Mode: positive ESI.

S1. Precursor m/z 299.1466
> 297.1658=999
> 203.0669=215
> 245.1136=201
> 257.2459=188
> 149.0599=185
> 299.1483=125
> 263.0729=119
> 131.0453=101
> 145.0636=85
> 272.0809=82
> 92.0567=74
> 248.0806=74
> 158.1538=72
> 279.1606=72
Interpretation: Tentative composition C15H23O6+. This scan alone may not settle the call. Some main peaks are unassigned, so the spectrum may be mixed. It comes off at 2.5 min.

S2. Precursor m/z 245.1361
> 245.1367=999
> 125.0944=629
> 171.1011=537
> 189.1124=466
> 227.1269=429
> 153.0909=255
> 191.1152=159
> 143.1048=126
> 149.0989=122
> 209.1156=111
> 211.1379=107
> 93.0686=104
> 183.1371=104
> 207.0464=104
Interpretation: Tentative composition C12H21O5+. This scan alone may not settle the call. Confidence 0.77. It comes off at 2.8 min.
Peak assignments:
  93.0686 C7H9+
  125.0944 C8H13O+
  143.1048 C8H15O2+
  153.0909 C9H13O2+
  171.1011 C9H15O3+
  183.1371 C11H19O2+
  189.1124 C9H17O4+
  209.1156 C12H17O3+
  227.1269 C12H19O4+
  245.1367 C12H21O5+ precursor

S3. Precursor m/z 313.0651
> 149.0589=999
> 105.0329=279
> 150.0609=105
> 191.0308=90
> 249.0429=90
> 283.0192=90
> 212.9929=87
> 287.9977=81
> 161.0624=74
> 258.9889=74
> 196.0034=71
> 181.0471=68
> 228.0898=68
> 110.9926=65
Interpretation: Tentative composition C15H14NaO6+. This ion alone may not settle the call. Confidence 0.83. It comes off at 2.0 min.
Peak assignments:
  105.0329 C7H5O+
  110.9926 CH3O6+
  149.0589 C9H9O2+
  283.0192 C13H8NaO6+

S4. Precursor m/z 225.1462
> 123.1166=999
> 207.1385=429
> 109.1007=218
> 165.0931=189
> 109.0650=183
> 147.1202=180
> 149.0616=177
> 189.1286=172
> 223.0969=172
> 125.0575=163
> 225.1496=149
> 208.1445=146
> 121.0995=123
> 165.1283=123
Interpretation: Tentative composition C13H21O3+. Confidence 0.63. It comes off at 2.3 min.
Peak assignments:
  109.0650 C7H9O+
  109.1007 C8H13+
  121.0995 C9H13+
  123.1166 C9H15+
  125.0575 C7H9O2+
  165.1283 C11H17O+
  189.1286 C13H17O+
  207.1385 C13H19O2+
  225.1496 C13H21O3+ precursor

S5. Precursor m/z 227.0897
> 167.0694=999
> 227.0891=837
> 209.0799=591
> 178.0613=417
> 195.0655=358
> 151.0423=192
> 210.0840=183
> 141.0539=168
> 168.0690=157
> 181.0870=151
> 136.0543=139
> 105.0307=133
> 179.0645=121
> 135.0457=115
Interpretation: Tentative composition C11H15O5+. Confidence 0.82. It comes off at 2.3 min.
Peak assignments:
  141.0539 C7H9O3+
  167.0694 C9H11O3+
  181.0870 C10H13O3+
  195.0655 C10H11O4+
  209.0799 C11H13O4+
  227.0891 C11H15O5+ precursor

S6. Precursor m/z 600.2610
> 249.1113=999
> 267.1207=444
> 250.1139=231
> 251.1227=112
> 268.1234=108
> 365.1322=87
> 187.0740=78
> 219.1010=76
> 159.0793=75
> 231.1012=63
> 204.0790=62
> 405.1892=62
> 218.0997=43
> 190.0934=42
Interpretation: Tentatively Lyoniresinol 9'-glucoside, COc1cc(C2c3c(cc(OC)c(O)c3OC)CC(CO)C2COC2OC(CO)C(O)C(O)C2O)cc(OC)c1O or a related isomer (C28H38O13, [M+NH4]+). Class: Lignan glycosides. Confidence 0.54. It comes off at 2.7 min.
Peak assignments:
  159.0793 C11H11O+
  187.0740 C12H11O2+
  204.0790 C15H10N+
  218.0997 C9H16NO5+
  219.1010 C13H15O3+
  231.1012 C14H15O3+
  249.1113 C14H17O4+
  267.1207 C14H19O5+
  405.1892 C22H29O7+
Chance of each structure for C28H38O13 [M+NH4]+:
  Lyoniresinol 9'-glucoside, COc1cc(C2c3c(cc(OC)c(O)c3OC)CC(CO)C2COC2OC(CO)C(O)C(O)C2O)cc(OC)c1O, p=0.54
  Lyoniresinol 9-glucoside, COc1cc(C2c3c(cc(OC)c(O)c3OC)CC(COC3OC(CO)C(O)C(O)C3O)C2CO)cc(OC)c1O, p=0.17
  none of these, p=0.29

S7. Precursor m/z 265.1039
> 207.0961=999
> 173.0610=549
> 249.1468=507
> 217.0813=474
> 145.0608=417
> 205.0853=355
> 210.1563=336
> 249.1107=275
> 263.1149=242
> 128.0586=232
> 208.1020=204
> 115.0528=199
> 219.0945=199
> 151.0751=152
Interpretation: Tentative composition C14H17O5+. This scan alone may not settle the call. Some main peaks are unassigned, so the spectrum may be mixed. It comes off at 2.6 min.

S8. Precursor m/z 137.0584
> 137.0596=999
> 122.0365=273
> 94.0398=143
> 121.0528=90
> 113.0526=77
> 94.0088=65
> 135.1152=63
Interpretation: Tentative composition C8H9O2+. This scan alone may not settle the call. Confidence 0.82. It comes off at 2.1 min.
Chance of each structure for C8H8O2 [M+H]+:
  5-methyl-2H-furo[2,3-c]pyran, CC1=CC2=CCOC2=CO1, p=0.08
  4,5-dimethyl-7-oxabicyclo[4.1.0]hepta-1(6),2,4-trien-3-ol, Cc1c(O)cc2c(c1C)O2, p=0.03
  none of these, p=0.89

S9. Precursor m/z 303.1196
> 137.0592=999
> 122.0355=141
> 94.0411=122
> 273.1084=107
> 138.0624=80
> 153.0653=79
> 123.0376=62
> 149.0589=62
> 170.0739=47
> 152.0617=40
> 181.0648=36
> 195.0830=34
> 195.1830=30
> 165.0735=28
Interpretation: Ion C17H19O5+, likely [M+H]+ of C17H18O5; structure open. Confidence 0.73. It comes off at 2.1 min.
Peak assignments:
  137.0592 C8H9O2+
  149.0589 C9H9O2+
  273.1084 C16H17O4+

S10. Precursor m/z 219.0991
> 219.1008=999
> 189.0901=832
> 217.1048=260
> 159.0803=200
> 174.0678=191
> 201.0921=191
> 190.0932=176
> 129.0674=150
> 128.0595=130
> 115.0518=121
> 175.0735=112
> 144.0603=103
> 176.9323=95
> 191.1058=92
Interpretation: Composition C13H15O3+; not identified further. This scan alone may not settle the call. Confidence 0.97. It comes off at 2.7 min.
Peak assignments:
  115.0518 C9H7+
  129.0674 C10H9+
  159.0803 C11H11O+
  175.0735 C11H11O2+
  189.0901 C12H13O2+
  191.1058 C12H15O2+
  201.0921 C13H13O2+
  219.1008 C13H15O3+ precursor

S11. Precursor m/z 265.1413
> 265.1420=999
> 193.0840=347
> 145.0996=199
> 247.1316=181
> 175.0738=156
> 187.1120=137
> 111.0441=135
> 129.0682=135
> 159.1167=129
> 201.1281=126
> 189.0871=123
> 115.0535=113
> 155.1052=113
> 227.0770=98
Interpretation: Tentative composition C15H21O4+. Confidence 0.85. It comes off at 2.5 min.
Peak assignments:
  111.0441 C6H7O2+
  115.0535 C9H7+
  129.0682 C10H9+
  145.0996 C11H13+
  155.1052 C9H15O2+
  159.1167 C12H15+
  175.0738 C11H11O2+
  187.1120 C13H15O+
  193.0840 C11H13O3+
  201.1281 C14H17O+
  247.1316 C15H19O3+
  265.1420 C15H21O4+ precursor
Chance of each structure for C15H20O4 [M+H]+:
  14-Hydroxy-Parthenolide, C=C1C(=O)OC2C1CCC(CO)=CCCC1(C)OC21, p=0.21
  none of these, p=0.79

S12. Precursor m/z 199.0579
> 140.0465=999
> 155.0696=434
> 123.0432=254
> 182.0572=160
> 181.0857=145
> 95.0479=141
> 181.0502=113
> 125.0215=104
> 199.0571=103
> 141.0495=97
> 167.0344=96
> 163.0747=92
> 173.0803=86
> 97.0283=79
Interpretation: Tentatively Syringic acid, COc1cc(C(=O)O)cc(OC)c1O or a related isomer (C9H10O5, [M+H]+). Class: Benzene and substituted derivatives. Confidence 0.64. It comes off at 2.3 min.
Peak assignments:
  95.0479 C6H7O+
  97.0283 C5H5O2+
  123.0432 C7H7O2+
  125.0215 C6H5O3+
  155.0696 C8H11O3+
  167.0344 C8H7O4+
  181.0502 C9H9O4+
  199.0571 C9H11O5+ precursor
Chance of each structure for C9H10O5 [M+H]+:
  Syringic acid, COc1cc(C(=O)O)cc(OC)c1O, p=0.32
  3-Hydroxy-4,5-dimethoxybenzoic acid, COc1cc(C(=O)O)cc(O)c1OC, p=0.20
  none of these, p=0.48

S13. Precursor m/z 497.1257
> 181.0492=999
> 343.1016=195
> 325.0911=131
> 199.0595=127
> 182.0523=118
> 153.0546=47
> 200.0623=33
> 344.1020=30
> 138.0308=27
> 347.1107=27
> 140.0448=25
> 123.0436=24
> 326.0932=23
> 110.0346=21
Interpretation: Tentatively COc1cc(C(=O)OCC2OC(Oc3cc(C(=O)O)ccc3O)C(O)C(O)C2O)cc(OC)c1O or a related isomer (C22H24O13, [M+H]+). Class: Tannins. Confidence 0.53. It comes off at 2.9 min.
Peak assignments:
  153.0546 C8H9O3+
  181.0492 C9H9O4+
  199.0595 C9H11O5+
  325.0911 C15H17O8+
  343.1016 C15H19O9+

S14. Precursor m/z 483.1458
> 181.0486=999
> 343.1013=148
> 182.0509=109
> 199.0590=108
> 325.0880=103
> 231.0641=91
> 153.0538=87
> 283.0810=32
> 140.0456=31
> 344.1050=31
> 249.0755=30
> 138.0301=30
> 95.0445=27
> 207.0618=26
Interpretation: Tentatively 4-Hydroxy-2-methoxyphenol 1-O-(6-O-syringoyl)glucoside, COc1cc(O)ccc1OC1OC(COC(=O)c2cc(OC)c(O)c(OC)c2)C(O)C(O)C1O or a related isomer (C22H26O12, [M+H]+). Class: Tannins. Confidence 0.51. It comes off at 2.8 min.
Peak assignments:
  153.0538 C8H9O3+
  181.0486 C9H9O4+
  199.0590 C9H11O5+
  231.0641 C13H11O4+
  325.0880 C15H17O8+
  343.1013 C15H19O9+
Chance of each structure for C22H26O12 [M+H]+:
  4-Hydroxy-2-methoxyphenol 1-O-(6-O-syringoyl)glucoside, COc1cc(O)ccc1OC1OC(COC(=O)c2cc(OC)c(O)c(OC)c2)C(O)C(O)C1O, p=0.20
  COc1cc(OC2OC(COC(=O)c3cc(OC)c(O)c(OC)c3)C(O)C(O)C2O)ccc1O, p=0.11
  none of these, p=0.69

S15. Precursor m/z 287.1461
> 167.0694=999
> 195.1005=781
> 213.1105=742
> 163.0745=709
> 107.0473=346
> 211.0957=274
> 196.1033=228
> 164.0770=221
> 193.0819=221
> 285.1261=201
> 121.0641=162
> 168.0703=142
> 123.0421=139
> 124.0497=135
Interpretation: Tentatively COc1cc(CCCO)cc(OC)c1OC(CO)CO (C14H22O6, [M+H]+). This scan alone may not settle the call. Confidence 0.59. It comes off at 2.4 min.
Peak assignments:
  107.0473 C7H7O+
  121.0641 C8H9O+
  123.0421 C7H7O2+
  167.0694 C9H11O3+
  195.1005 C11H15O3+
  211.0957 C11H15O4+
  213.1105 C11H17O4+
Chance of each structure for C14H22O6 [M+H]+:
  COc1cc(CCCO)cc(OC)c1OC(CO)CO, p=0.59
  none of these, p=0.41

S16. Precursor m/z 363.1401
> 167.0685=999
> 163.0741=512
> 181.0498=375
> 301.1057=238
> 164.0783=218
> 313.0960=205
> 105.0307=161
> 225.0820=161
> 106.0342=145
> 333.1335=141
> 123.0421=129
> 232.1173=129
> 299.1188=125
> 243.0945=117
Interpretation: Tentative composition C19H23O7+. This scan alone may not settle the call. Confidence 0.77. It comes off at 2.1 min.
Peak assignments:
  123.0421 C7H7O2+
  163.0741 C10H11O2+
  167.0685 C9H11O3+
  181.0498 C9H9O4+
  301.1057 C17H17O5+
  333.1335 C18H21O6+

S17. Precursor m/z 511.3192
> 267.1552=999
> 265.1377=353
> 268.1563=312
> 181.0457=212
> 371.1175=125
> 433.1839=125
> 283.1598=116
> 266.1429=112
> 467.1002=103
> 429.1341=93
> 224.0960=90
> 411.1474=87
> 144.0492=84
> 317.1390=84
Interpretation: Tentative composition C26H48NaO8+. This ion alone may not settle the call. Confidence 0.58. It comes off at 2.7 min.
Peak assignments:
  181.0457 C7H10NaO4+
  265.1377 C13H22NaO4+

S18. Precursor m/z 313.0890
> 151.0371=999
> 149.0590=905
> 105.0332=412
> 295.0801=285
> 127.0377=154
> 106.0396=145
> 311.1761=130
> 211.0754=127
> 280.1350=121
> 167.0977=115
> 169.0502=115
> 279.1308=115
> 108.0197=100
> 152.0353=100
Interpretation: Tentative composition C14H17O8+. This scan alone may not settle the call. Confidence 0.68. It comes off at 2.7 min.
Peak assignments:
  105.0332 C7H5O+
  127.0377 C6H7O3+
  149.0590 C9H9O2+
  151.0371 C8H7O3+
  169.0502 C8H9O4+
  295.0801 C14H15O7+

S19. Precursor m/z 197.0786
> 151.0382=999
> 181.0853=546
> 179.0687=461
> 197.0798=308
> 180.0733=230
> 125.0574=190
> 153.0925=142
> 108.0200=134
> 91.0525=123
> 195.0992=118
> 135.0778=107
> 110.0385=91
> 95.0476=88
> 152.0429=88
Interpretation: Tentative composition C10H13O4+. This scan alone may not settle the call. Confidence 0.61. It comes off at 2.2 min.
Peak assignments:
  91.0525 C7H7+
  95.0476 C6H7O+
  125.0574 C7H9O2+
  135.0778 C9H11O+
  151.0382 C8H7O3+
  179.0687 C10H11O3+
  197.0798 C10H13O4+ precursor
Chance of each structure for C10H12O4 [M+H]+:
  Ethyl vanillate, CCOC(=O)c1ccc(O)c(OC)c1, p=0.25
  beta-Hydroxypropiovanillone, COc1cc(C(=O)CCO)ccc1O, p=0.09
  none of these, p=0.66

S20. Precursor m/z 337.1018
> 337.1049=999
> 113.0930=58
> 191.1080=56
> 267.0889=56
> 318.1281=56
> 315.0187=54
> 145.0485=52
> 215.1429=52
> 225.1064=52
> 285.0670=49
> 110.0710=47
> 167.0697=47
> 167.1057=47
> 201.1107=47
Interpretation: Tentative composition C18H18NaO5+. This ion alone may not settle the call. It comes off at 2.3 min.

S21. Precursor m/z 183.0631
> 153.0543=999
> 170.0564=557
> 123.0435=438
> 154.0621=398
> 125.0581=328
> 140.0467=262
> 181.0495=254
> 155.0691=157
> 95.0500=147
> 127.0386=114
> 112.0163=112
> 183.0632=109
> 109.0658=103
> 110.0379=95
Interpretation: Tentative composition C9H11O4+. This scan alone may not settle the call. Confidence 0.65. It comes off at 2.6 min.
Peak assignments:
  95.0500 C6H7O+
  109.0658 C7H9O+
  123.0435 C7H7O2+
  125.0581 C7H9O2+
  127.0386 C6H7O3+
  153.0543 C8H9O3+
  155.0691 C8H11O3+
  183.0632 C9H11O4+ precursor
Chance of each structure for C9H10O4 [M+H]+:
  Syringaldehyde, COc1cc(C=O)cc(OC)c1O, p=0.27
  none of these, p=0.73

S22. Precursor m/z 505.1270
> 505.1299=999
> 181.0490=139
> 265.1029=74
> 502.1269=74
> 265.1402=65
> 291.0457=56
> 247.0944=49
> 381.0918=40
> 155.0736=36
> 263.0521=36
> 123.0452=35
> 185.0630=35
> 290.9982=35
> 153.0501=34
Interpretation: Tentative composition C22H26NaO12+. This ion alone may not settle the call. Confidence 0.58. It comes off at 2.8 min.
Peak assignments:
  123.0452 C7H7O2+
  153.0501 C6H10NaO3+
  181.0490 C9H9O4+
  185.0630 C5H13O7+
  290.9982 C9H7O11+
  505.1299 C22H26NaO12+ precursor

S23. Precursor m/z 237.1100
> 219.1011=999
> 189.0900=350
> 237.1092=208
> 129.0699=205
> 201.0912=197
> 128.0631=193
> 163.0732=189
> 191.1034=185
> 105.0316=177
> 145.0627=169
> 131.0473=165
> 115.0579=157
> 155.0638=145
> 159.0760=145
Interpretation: Tentative composition C13H17O4+. Confidence 0.60. It comes off at 2.7 min.
Peak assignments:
  105.0316 C7H5O+
  129.0699 C10H9+
  131.0473 C9H7O+
  145.0627 C10H9O+
  163.0732 C10H11O2+
  189.0900 C12H13O2+
  191.1034 C12H15O2+
  201.0912 C13H13O2+
  219.1011 C13H15O3+
  237.1092 C13H17O4+ precursor
Chance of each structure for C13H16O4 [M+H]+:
  CCc1c(OC)cc2c(c1O)C(=O)CCC2O, p=0.14
  none of these, p=0.86

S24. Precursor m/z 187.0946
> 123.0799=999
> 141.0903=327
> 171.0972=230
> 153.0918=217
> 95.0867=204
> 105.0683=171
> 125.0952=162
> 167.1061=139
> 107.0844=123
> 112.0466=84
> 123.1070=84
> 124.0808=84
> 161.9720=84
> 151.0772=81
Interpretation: Tentative composition C9H15O4+. Confidence 0.81. It comes off at 2.4 min.
Peak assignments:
  95.0867 C7H11+
  105.0683 C8H9+
  107.0844 C8H11+
  123.0799 C8H11O+
  125.0952 C8H13O+
  141.0903 C8H13O2+
Chance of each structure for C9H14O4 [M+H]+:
  2-(2-methylbutylidene)butanedioic acid, CCC(C)C=C(CC(=O)O)C(=O)O, p=0.10
  5-(2-Methylpropyl)tetrahydro-2-oxo-3-furancarboxylic acid, CC(C)CC1CC(C(=O)O)C(=O)O1, p=0.04
  none of these, p=0.86

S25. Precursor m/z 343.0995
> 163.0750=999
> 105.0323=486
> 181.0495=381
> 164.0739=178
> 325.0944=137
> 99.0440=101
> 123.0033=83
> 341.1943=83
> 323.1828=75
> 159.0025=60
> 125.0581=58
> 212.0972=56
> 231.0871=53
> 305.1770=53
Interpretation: Tentative composition C15H19O9+. This scan alone may not settle the call. Confidence 0.72. It comes off at 2.5 min.
Peak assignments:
  99.0440 C5H7O2+
  105.0323 C7H5O+
  125.0581 C7H9O2+
  163.0750 C10H11O2+
  181.0495 C9H9O4+
  231.0871 C10H15O6+
Chance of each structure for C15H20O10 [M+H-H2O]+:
  COc1cc(C(=O)OCC2OC(O)C(O)C(O)C2O)cc(OC)c1O, p=0.26
  Benzoic acid + 1O, 2MeO, O-Hex, COc1cc(C(=O)OC2OC(CO)C(O)C(O)C2O)cc(OC)c1O, p=0.05
  none of these, p=0.69

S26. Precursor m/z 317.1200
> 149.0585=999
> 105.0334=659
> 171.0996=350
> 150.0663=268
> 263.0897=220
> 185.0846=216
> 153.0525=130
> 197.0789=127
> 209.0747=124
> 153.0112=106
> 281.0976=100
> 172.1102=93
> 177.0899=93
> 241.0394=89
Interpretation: Ion C14H21O8+, likely [M+H]+ of C14H20O8; structure open. This scan alone may not settle the call. Confidence 0.75. It comes off at 2.2 min.
Peak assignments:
  105.0334 C7H5O+
  149.0585 C9H9O2+
  153.0525 C8H9O3+
  171.0996 C9H15O3+
  177.0899 C11H13O2+
  197.0789 C10H13O4+
  263.0897 C14H15O5+
  281.0976 C14H17O6+

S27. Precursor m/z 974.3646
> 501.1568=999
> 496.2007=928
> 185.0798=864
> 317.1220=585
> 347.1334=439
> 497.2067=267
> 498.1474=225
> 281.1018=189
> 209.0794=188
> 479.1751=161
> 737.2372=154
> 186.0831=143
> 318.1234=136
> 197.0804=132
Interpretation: Tentatively Kelampayoside A, COc1cc(OC2OC(COC3OCC(O)(CO)C3O)C(O)C(O)C2O)cc(OC)c1OC or a related isomer (C20H30O13, [2M+NH4]+). This ion alone may not settle the call. Confidence 0.51. It comes off at 2.3 min.
Peak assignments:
  185.0798 C9H13O4+
  197.0804 C10H13O4+
  209.0794 C11H13O4+
  281.1018 C14H17O6+
  317.1220 C14H21O8+
  347.1334 C15H23O9+

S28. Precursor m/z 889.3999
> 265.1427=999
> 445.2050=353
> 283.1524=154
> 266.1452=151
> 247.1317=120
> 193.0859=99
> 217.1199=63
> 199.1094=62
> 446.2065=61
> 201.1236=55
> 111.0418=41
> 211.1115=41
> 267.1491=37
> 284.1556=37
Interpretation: Tentative composition C42H65O20+. Confidence 0.68. It comes off at 2.5 min.
Peak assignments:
  111.0418 C6H7O2+
  193.0859 C11H13O3+
  199.1094 C14H15O+
  211.1115 C15H15O+
  217.1199 C14H17O2+
  247.1317 C15H19O3+
  265.1427 C15H21O4+
  283.1524 C15H23O5+
  445.2050 C21H33O10+

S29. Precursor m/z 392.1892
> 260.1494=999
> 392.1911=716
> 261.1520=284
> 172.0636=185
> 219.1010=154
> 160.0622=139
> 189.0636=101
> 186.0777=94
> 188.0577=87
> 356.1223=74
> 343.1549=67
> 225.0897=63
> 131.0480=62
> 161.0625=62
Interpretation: Ion C18H26N5O5+, likely [M+H]+ of C18H25N5O5; structure open. Class: Purine nucleosides. This scan alone may not settle the call. Confidence 0.85. It comes off at 2.8 min.
Peak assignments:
  131.0480 C9H7O+
  189.0636 C10H9N2O2+
  219.1010 C13H15O3+
  225.0897 C15H13O2+
  260.1494 C13H18N5O+
  392.1911 C18H26N5O5+ precursor
Chance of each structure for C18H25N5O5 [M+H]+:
  CCCCCC(O)c1cnc2c3ncn(C4OC(CO)C(O)C4O)c3ncn12 (in silico), p=0.16
  CCCCCC(O)C#Cc1nc(N)c2ncn(C3OC(CO)C(O)C3O)c2n1, p=0.09
  none of these, p=0.75

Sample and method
Organism: Homo sapiens
MS platform: maXis
Material: skin swab
Study: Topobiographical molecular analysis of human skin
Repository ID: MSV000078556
